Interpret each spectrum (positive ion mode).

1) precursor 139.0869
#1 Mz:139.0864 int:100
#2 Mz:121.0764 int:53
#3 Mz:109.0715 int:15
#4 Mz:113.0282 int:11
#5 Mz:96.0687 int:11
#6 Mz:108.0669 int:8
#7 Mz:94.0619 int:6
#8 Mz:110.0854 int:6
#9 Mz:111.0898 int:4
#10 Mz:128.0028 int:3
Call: Neutral losses: H2O to 121.0764. Ion C7H11N2O+, likely [M+H]+ of C7H10N2O; structure open. A better scan would help confirm this. RT = 686 s

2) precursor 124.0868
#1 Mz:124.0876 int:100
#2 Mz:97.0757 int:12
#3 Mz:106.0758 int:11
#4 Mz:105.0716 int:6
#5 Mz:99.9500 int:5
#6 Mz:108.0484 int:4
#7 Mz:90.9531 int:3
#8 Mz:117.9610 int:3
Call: Neutral losses: HCN to 97.0757. Tentative composition C6H10N3+. A better scan would help confirm this. RT = 688 s

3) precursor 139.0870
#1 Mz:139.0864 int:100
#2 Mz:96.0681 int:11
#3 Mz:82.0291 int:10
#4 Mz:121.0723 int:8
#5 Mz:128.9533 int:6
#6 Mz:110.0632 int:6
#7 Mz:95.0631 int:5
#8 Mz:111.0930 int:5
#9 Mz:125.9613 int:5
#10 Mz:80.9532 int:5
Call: Neutral losses: CO to 111.0930. Ion C7H11N2O+, likely [M+H]+ of C7H10N2O; structure open. RT = 689 s

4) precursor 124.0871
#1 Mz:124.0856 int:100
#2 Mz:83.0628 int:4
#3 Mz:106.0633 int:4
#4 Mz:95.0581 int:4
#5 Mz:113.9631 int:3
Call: Ion formula C6H10N3+; adduct and structure open. RT = 690 s

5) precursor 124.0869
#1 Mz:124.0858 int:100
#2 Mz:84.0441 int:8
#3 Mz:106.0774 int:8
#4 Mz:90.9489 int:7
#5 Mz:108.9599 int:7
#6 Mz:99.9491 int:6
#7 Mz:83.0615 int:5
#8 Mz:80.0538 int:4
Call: Ion formula C6H10N3+; adduct and structure open. A better scan would help confirm this. RT = 692 s

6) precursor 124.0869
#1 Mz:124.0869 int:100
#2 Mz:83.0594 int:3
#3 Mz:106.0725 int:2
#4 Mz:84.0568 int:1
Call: Ion formula C6H10N3+; adduct and structure open. RT = 703 s

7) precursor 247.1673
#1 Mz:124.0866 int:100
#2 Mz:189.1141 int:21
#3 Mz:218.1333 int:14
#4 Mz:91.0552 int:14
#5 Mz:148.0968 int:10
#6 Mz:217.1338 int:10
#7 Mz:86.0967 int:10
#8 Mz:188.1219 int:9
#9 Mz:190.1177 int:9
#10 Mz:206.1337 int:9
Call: Ion formula C12H19N6+; adduct and structure open. A better scan would help confirm this. RT = 713 s

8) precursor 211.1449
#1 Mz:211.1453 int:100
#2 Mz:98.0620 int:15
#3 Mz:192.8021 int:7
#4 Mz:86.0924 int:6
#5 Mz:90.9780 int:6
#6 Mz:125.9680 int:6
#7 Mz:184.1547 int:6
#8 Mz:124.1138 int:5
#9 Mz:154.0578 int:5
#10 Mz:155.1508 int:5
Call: Ion C11H19N2O2+, likely [M+H]+ of C11H18N2O2; structure open. RT = 716 s

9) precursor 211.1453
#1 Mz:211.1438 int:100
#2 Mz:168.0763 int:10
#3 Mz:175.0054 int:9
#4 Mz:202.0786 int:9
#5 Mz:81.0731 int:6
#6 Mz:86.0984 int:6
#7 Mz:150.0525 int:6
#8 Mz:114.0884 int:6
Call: Ion formula C11H19N2O2+; adduct and structure open. A better scan would help confirm this. RT = 717 s

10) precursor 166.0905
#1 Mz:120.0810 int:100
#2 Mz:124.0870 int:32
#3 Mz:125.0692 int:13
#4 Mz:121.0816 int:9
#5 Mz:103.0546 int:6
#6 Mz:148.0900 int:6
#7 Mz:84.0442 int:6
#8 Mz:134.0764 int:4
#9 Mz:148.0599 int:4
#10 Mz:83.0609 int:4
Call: No formula scored well. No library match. RT = 719 s

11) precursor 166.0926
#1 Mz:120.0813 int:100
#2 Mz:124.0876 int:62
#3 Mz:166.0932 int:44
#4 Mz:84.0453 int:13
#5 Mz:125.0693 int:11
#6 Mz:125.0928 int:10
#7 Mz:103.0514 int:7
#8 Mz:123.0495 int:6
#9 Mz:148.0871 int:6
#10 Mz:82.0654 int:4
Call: No formula scored well. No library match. RT = 719 s

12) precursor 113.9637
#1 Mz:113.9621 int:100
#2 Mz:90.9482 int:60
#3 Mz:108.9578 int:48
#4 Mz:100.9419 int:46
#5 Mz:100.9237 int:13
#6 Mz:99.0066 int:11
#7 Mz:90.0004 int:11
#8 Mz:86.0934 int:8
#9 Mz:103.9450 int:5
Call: Reads as inorganic or metal-containing ion. RT = 730 s

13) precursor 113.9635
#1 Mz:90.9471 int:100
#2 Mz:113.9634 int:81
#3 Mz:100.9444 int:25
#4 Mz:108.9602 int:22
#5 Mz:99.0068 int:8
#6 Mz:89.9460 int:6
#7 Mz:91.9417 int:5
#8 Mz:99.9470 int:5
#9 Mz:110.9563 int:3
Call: Reads as inorganic or metal-containing ion. RT = 731 s

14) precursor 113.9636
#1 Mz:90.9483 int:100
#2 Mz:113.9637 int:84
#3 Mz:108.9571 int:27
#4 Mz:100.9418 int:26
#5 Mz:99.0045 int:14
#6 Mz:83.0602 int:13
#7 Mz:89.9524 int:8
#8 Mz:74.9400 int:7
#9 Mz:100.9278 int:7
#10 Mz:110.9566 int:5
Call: Reads as inorganic or metal-containing ion. RT = 732 s

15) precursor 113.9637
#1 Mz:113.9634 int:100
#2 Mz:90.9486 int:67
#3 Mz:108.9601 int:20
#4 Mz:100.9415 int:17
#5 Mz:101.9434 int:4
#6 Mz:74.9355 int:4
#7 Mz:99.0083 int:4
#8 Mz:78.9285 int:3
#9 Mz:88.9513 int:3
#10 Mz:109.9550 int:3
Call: Reads as inorganic or metal-containing ion. RT = 733 s

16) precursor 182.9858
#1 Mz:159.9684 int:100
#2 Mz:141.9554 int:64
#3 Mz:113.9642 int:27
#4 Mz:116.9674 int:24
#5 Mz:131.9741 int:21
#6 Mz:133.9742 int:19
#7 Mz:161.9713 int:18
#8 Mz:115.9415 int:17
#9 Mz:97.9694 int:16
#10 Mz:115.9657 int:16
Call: Reads as inorganic or metal-containing ion. A better scan would help confirm this. RT = 735 s

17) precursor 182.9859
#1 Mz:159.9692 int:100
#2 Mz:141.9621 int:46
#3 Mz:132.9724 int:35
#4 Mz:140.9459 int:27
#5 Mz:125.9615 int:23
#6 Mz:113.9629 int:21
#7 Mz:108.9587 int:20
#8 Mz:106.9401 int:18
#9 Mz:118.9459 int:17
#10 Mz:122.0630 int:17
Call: Reads as inorganic or metal-containing ion. A better scan would help confirm this. RT = 735 s

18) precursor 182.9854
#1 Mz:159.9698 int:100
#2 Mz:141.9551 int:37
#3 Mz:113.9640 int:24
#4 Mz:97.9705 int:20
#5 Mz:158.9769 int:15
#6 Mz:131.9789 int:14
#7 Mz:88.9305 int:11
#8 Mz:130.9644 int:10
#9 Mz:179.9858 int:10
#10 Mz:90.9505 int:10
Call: Reads as inorganic or metal-containing ion. A better scan would help confirm this. RT = 736 s

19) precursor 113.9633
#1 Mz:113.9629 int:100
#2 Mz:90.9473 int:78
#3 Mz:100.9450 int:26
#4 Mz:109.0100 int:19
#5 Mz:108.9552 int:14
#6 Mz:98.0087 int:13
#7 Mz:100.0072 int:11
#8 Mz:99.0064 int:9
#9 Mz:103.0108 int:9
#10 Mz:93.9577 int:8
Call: Probably not a sample metabolite as such: iron adduct ion, FeC2H4NO+. A better scan would help confirm this. RT = 742 s

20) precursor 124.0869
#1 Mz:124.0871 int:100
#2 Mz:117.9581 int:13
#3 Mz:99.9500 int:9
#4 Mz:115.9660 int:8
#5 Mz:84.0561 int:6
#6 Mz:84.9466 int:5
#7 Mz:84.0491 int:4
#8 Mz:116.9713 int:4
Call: Tentative composition C6H10N3+. A better scan would help confirm this. RT = 743 s

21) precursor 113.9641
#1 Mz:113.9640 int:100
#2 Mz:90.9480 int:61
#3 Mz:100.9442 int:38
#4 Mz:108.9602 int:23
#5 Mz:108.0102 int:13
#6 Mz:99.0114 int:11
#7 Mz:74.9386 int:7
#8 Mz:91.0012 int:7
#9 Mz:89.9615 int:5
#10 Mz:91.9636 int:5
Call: Reads as inorganic or metal-containing ion. RT = 744 s

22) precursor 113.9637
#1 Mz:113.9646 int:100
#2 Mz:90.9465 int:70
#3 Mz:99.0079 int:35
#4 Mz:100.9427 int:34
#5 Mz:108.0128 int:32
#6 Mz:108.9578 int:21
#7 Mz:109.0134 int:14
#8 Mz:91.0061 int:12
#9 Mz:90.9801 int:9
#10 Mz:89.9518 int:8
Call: Reads as inorganic or metal-containing ion. RT = 745 s

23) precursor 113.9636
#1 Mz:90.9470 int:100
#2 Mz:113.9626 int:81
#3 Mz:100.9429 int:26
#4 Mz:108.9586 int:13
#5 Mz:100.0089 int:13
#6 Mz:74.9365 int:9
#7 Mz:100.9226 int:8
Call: Reads as inorganic or metal-containing ion. RT = 746 s

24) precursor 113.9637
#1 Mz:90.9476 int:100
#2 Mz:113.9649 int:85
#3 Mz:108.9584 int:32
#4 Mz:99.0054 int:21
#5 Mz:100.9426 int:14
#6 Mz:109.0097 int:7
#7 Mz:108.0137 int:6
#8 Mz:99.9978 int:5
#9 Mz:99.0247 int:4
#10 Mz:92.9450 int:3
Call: Reads as inorganic or metal-containing ion. RT = 748 s

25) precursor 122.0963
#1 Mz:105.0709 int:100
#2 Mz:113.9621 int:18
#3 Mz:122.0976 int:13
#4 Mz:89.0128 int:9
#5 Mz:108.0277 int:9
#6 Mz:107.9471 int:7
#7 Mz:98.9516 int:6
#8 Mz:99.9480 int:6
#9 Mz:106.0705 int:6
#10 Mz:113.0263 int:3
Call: Ion formula C8H12N+; adduct and structure open. Class: Benzene and substituted derivatives. A better scan would help confirm this. RT = 749 s

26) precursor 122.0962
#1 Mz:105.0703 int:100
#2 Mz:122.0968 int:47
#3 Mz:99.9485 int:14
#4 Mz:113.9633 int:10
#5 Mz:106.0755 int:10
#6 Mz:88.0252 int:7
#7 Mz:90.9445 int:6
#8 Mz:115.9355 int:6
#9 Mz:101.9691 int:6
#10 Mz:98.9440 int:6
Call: Neutral losses: NH3 to 105.0703. Ion formula C8H12N+; adduct and structure open. Class: Benzene and substituted derivatives. A better scan would help confirm this. RT = 752 s

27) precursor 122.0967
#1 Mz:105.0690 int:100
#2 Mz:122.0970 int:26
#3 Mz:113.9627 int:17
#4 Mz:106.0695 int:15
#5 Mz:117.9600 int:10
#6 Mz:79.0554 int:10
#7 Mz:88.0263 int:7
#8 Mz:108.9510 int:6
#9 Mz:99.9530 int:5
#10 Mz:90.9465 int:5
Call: Neutral losses: NH3 to 105.0690. Ion formula C8H12N+; adduct and structure open. Class: Benzene and substituted derivatives. A better scan would help confirm this. RT = 753 s

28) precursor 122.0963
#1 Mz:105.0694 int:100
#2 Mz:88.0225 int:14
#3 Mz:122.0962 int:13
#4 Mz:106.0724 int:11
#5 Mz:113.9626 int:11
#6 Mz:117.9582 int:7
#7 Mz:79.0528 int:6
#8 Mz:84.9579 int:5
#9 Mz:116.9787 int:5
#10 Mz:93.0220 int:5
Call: Neutral losses: NH3 to 105.0694. Ion formula C8H12N+; adduct and structure open. Class: Benzene and substituted derivatives. A better scan would help confirm this. RT = 755 s

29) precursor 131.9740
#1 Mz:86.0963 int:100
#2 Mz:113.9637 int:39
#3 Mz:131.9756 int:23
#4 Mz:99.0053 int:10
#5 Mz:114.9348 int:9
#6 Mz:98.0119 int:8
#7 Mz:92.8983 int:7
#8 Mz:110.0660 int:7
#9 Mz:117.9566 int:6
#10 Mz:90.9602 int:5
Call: Probably not a sample metabolite as such: iron adduct ion, FeC2H6NO2+. A better scan would help confirm this. RT = 758 s

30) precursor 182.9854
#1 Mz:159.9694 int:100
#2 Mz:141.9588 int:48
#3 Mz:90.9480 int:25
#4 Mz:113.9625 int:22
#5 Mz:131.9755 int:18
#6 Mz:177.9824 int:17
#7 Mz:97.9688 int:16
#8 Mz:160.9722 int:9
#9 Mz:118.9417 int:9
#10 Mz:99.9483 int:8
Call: Reads as inorganic or metal-containing ion. RT = 758 s

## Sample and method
Source: Escherichia coli
Instrument: maXis 4G
Preparation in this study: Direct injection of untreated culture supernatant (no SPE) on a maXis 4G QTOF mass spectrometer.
Method: direct injection, maXis 4G
Setting: American Gut bloom isolates
Material: culture supernatant
Extract: untreated, no SPE
Study: AMG Bloom Attack untreated supernatant
